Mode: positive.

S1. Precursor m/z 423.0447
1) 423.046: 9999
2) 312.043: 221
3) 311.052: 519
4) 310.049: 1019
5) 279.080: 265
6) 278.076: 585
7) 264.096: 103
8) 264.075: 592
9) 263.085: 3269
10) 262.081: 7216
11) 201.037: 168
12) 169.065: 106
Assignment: Formula candidates: C15H20ClN2O6S2+ (100% of fragment height). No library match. Elutes at 183 s.

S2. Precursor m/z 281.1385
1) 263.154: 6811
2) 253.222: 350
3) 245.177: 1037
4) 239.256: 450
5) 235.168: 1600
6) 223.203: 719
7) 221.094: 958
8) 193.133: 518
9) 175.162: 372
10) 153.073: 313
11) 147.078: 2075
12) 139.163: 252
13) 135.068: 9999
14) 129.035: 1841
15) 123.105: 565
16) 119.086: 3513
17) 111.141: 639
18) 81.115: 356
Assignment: Ion formula C15H21O5+; adduct and structure open. A better scan would help confirm this. Much of the strong signal is not assigned to this ion. Elutes at 239 s.

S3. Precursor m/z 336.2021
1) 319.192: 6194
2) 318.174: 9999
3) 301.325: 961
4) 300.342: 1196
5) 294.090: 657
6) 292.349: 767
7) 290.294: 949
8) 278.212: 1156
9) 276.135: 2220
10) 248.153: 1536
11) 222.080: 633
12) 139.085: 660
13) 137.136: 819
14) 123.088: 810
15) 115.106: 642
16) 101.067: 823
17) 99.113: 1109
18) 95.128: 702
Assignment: Tentative composition C15H30NO7+. This ion alone may not settle the call. Elutes at 704 s.

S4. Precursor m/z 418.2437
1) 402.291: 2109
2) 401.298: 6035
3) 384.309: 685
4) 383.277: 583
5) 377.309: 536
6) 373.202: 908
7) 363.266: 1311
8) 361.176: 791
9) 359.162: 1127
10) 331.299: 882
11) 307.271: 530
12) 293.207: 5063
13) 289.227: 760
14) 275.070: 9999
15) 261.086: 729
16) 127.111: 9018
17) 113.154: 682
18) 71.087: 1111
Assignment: Low-mass fragments fit 127.111 C8H15O+. Formula: undetermined. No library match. Elutes at 793 s.

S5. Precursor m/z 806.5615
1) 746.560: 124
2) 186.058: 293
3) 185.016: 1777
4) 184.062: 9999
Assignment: Tentative composition C46H79NO8P+. The selected precursor is its M+2 isotope peak. Elutes at 985 s.

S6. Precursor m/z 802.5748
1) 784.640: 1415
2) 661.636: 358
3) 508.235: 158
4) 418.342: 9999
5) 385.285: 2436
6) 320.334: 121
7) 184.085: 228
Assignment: Ion formula C47H81NO7P+; adduct and structure open. A better scan would help confirm this. Elutes at 1295 s.

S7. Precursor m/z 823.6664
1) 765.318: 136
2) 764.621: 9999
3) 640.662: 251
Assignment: Ion formula C46H93N2NaO6P+; adduct and structure open. A better scan would help confirm this. Elutes at 1441 s.

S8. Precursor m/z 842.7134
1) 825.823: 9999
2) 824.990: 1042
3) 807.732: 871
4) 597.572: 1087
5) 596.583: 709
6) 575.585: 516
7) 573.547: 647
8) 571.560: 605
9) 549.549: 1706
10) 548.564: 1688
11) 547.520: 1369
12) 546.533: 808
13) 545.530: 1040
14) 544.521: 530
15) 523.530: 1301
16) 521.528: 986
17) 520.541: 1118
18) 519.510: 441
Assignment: Tentative composition C53H94NO6+. The selected precursor is its M+2 isotope peak. Elutes at 1562 s.

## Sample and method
Species: Homo sapiens
Instrument: LTQ Velos ETD
Study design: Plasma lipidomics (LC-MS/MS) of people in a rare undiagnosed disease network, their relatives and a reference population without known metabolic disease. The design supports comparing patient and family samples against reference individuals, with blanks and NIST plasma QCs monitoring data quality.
Method: LC-MS/MS lipidomics positive mode
Material: blood plasma
Clinical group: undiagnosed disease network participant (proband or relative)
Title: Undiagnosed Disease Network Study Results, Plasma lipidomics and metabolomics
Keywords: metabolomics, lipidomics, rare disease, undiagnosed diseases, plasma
